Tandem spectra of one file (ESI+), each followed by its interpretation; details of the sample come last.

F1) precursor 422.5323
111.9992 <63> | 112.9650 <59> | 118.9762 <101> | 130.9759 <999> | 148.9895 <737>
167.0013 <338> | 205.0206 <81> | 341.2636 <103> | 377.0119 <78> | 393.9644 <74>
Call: Reads as inorganic or metal-containing ion. Confidence 0.80. Retention time: 304 s.

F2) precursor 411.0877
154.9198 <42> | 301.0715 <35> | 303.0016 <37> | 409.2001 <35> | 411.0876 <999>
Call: Reads as inorganic or metal-containing ion. A better scan would help confirm this. Confidence 0.77. Retention time: 319 s.

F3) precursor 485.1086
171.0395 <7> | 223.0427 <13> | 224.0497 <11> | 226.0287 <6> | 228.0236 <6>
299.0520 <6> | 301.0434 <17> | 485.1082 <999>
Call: Reads as siloxane background ion. A better scan would help confirm this. Confidence 0.93. Retention time: 347 s.

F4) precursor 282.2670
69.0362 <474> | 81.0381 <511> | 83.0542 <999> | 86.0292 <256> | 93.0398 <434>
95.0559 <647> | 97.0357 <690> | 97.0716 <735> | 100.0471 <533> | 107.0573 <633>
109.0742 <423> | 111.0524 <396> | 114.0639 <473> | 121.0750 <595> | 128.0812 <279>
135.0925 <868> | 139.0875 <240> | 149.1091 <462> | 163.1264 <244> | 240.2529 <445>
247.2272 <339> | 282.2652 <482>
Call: Unknown. Retention time: 358 s.

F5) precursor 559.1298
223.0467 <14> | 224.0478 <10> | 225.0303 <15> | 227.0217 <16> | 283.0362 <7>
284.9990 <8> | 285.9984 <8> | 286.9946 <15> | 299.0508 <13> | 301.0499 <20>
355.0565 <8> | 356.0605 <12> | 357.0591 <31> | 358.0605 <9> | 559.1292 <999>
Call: Ion formula probably C26H25ClN6NaO3S+. A better scan would help confirm this. Confidence 0.69. Retention time: 373 s.
Peaks:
223.0467 C6H9ClN6Na+
285.9984 C11H6ClN3NaO3+
286.9946 C10H5ClN4NaO3+
357.0591 C22H13O3S+
559.1292 C26H25ClN6NaO3S+ (precursor)
Ranked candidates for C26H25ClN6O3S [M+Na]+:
0.08 N#CCCN(C1CCCC1)S(=O)(=O)c1ccc(Nc2ncc3c(n2)-c2ccc(Cl)cc2NC(=O)C3)cc1
0.03 [C-]#[N+]CCN(C1CCCC1)S(=O)(=O)c1ccc(Nc2ncc3c(n2)-c2ccc(Cl)cc2NC(=O)C3)cc1
0.89 not listed

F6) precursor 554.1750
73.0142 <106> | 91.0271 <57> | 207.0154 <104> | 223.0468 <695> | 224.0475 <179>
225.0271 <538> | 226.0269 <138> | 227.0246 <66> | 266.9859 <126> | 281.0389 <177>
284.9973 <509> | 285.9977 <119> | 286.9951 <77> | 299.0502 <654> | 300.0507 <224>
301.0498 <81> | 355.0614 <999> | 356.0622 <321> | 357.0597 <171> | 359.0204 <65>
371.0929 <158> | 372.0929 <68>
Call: Ion formula probably C26H29ClN7O3S+. This ion alone may not settle the call. Confidence 0.65. Retention time: 374 s.
Peaks:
299.0502 C14H16ClO3S+
357.0597 C19H16ClNO2S+•
372.0929 C19H19ClN3OS+ (C7H10N4O2 lost)

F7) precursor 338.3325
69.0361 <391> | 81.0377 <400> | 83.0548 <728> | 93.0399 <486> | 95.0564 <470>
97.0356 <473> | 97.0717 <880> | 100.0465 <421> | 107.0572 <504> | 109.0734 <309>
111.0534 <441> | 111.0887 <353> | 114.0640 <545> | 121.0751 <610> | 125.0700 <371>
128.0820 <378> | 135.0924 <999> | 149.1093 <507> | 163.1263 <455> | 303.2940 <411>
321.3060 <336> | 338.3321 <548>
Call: Losses from the precursor: NH3 to 321.3060, H2O + NH3 to 303.2940. Retention time: 405 s.

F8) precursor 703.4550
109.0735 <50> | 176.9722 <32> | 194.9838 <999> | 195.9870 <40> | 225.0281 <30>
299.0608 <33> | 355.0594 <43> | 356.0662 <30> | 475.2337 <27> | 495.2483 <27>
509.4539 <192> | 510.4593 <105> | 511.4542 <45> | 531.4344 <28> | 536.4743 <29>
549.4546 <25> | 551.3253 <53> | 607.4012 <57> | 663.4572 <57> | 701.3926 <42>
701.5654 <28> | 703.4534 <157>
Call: Ion formula probably C35H69NaO10P+. Retention time: 428 s.
Peaks:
509.4539 C30H62NaO4+ (C5H7O6P lost)
703.4534 C35H69NaO10P+ (precursor)

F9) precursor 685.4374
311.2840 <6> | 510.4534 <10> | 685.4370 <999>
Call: Ion formula probably C37H67O7P2+. A better scan would help confirm this. Retention time: 437 s.

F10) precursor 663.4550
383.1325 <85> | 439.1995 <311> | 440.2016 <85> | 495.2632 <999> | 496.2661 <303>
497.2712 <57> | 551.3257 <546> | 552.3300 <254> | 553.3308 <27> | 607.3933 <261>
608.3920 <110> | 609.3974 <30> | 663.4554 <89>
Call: Ion formula C42H64O4P+; adduct and structure open. A better scan would help confirm this. Retention time: 438 s.

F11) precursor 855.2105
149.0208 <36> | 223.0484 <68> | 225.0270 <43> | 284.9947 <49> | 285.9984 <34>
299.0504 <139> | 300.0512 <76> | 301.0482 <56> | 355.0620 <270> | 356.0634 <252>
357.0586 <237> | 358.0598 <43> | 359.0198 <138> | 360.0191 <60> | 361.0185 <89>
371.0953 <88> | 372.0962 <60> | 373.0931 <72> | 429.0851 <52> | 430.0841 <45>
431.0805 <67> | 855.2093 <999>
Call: Ion formula probably C42H40NaO18+. A better scan would help confirm this. Retention time: 453 s.

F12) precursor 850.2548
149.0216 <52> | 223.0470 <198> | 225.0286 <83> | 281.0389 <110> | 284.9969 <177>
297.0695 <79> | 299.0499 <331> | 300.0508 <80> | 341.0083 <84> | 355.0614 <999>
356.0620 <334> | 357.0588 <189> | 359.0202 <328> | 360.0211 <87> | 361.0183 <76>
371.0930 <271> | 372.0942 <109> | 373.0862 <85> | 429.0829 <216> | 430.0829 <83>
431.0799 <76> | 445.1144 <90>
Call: Ion formula probably C42H44NO18+. This ion alone may not settle the call. Confidence 0.78. Retention time: 458 s.
Peaks:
223.0470 C10H9NO5+•
284.9969 C6H7NO12+•
361.0183 C16H9O10+
429.0829 C21H17O10+
430.0829 C13H20NO15+
445.1144 C22H21O10+

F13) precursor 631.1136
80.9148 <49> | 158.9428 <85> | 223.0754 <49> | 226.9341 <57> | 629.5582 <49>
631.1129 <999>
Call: Reads as inorganic or metal-containing ion. Confidence 0.65. Retention time: 494 s.

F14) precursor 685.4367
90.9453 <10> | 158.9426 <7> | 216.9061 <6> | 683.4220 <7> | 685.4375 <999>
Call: Ion formula C42H63NaO4P+; adduct and structure open. This ion alone may not settle the call. Retention time: 501 s.

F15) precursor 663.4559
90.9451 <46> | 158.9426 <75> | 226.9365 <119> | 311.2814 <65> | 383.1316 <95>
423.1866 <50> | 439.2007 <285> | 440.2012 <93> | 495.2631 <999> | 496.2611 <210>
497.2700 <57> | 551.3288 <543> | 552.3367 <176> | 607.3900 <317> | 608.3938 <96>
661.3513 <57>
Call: Ion formula C42H64O4P+; adduct and structure open. A better scan would help confirm this. Retention time: 504 s.

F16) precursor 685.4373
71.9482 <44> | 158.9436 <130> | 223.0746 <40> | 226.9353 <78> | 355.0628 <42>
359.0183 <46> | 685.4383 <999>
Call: Ion formula probably C42H63NaO4P+. This ion alone may not settle the call. Retention time: 538 s.

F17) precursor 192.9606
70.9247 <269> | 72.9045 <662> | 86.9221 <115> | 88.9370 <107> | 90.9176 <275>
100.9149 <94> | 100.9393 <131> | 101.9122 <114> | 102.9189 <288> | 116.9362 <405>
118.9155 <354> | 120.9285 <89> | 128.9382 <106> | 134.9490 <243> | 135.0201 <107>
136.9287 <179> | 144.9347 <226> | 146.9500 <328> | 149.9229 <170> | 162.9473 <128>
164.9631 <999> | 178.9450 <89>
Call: Reads as inorganic or metal-containing ion. Confidence 0.80. Retention time: 568 s.

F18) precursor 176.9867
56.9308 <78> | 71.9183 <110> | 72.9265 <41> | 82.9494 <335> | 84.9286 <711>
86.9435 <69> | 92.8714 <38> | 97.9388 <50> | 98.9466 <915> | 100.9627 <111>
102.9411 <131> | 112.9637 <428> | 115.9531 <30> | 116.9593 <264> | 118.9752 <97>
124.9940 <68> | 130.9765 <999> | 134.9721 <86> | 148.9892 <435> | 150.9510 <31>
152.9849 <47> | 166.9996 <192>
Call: Reads as inorganic or metal-containing ion. Confidence 0.80. Retention time: 573 s.

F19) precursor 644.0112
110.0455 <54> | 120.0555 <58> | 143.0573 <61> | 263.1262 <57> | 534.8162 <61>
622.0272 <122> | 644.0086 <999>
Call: Reads as inorganic or metal-containing ion. A better scan would help confirm this. Confidence 0.78. Retention time: 575 s.

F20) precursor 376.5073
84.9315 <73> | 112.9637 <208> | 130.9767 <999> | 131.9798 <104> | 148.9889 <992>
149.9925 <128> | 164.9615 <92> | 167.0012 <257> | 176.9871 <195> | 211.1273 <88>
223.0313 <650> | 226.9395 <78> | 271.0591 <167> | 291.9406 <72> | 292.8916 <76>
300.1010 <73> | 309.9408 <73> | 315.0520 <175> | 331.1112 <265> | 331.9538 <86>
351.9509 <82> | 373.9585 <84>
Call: Reads as inorganic or metal-containing ion. A better scan would help confirm this. Confidence 0.78. Retention time: 576 s.

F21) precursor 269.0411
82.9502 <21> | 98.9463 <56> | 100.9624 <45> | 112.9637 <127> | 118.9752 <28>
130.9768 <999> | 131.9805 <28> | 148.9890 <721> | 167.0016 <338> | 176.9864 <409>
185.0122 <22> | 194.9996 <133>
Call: Reads as inorganic or metal-containing ion. Confidence 0.80. Retention time: 577 s.

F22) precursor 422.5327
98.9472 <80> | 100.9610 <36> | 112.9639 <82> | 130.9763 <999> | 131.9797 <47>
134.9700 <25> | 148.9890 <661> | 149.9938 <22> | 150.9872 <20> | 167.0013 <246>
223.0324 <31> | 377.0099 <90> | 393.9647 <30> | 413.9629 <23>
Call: Reads as inorganic or metal-containing ion. Confidence 0.80. Retention time: 579 s.

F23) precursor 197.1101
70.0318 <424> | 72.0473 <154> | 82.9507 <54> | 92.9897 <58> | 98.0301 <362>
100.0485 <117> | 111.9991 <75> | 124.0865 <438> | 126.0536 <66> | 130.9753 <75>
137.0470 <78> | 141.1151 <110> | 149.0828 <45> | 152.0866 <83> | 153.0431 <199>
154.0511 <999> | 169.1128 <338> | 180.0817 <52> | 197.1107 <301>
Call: Reads as inorganic or metal-containing ion. A better scan would help confirm this. Confidence 0.62. Retention time: 589 s.

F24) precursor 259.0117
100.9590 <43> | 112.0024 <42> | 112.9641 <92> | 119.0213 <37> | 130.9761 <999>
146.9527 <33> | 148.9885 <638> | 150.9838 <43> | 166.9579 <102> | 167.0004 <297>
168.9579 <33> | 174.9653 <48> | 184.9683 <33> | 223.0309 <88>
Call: Reads as inorganic or metal-containing ion. A better scan would help confirm this. Confidence 0.69. Retention time: 591 s.

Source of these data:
Acquired on: impact HD
Preparation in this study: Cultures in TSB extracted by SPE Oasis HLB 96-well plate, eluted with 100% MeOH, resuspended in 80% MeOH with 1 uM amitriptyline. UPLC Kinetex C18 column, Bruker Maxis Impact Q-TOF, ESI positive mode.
Run details: run type: pooled QC
Title: Human Skin Microbiome Isolates
Keywords: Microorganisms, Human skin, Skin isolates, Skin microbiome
